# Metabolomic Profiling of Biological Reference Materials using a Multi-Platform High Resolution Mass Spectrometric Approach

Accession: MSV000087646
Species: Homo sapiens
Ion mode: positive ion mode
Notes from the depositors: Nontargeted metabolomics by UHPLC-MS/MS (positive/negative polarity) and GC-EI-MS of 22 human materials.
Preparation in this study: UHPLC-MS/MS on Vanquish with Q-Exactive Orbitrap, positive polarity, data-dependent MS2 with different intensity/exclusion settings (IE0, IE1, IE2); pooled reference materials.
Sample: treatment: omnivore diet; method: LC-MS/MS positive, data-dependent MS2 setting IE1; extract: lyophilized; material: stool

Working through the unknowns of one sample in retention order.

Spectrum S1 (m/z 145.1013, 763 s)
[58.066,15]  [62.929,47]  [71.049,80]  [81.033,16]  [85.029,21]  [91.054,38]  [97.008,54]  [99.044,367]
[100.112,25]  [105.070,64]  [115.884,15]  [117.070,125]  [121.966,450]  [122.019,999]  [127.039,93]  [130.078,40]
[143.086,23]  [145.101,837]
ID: Mass differences fit C2H4 to 117.070. Best ion formula, uncertain: C11H13+. A better scan would help confirm this. Some main peaks are unassigned, so the spectrum may be mixed.

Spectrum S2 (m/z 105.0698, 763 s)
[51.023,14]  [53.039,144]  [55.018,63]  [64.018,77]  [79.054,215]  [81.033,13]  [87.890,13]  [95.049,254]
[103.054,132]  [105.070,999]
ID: The ion is C8H9+.

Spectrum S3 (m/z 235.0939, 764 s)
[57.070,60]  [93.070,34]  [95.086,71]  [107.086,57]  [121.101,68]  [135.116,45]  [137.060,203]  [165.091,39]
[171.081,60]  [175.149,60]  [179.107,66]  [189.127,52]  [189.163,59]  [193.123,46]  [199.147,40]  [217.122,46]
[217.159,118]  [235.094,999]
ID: Best ion formula, uncertain: C11H16NaO4+. This ion alone may not settle the call.

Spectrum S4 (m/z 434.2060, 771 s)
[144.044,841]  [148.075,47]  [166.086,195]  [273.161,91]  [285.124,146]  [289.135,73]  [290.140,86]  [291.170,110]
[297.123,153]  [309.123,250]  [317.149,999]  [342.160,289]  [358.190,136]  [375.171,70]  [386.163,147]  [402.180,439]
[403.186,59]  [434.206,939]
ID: Mass differences fit CH4O to 402.180. C25H28N3O4+; most likely C25H27N3O4 as [M+H]+. No structure assigned. A better scan would help confirm this.

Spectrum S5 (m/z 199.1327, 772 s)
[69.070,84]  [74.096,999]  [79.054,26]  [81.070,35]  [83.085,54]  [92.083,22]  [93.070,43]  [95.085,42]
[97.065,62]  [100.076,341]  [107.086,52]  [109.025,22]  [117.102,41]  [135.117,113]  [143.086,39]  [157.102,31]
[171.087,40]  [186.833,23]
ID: Mass differences fit CH2O2 + H2O to 135.117. The ion is C11H19O3+. Some main peaks are unassigned, so the spectrum may be mixed.

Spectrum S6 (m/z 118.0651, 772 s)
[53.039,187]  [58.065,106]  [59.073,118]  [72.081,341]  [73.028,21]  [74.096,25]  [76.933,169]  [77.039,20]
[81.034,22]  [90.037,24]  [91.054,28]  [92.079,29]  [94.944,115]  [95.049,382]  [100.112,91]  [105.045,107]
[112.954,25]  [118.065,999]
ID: Peaks explained: 91.054 C7H7+, 77.039 C6H5+, 53.039 C4H5+. The ion is C8H8N+.

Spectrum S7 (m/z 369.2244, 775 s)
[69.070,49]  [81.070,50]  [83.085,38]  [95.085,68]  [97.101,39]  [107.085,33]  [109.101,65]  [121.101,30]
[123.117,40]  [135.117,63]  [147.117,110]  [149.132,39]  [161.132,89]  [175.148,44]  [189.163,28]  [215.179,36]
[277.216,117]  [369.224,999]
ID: C18H34NaO6+; most likely C18H34O6 as [M+Na]+. No structure assigned. A better scan would help confirm this.

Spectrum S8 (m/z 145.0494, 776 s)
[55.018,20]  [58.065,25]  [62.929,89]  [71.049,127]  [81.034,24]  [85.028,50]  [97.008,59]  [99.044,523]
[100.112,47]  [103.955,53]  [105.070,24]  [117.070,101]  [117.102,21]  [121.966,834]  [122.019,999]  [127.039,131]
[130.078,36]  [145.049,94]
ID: Mass differences fit H2O to 127.039, CH2O2 to 99.044, C2H2O3 to 71.049. The ion is C6H9O4+. May be an in-source fragment. Some main peaks are unassigned, so the spectrum may be mixed.
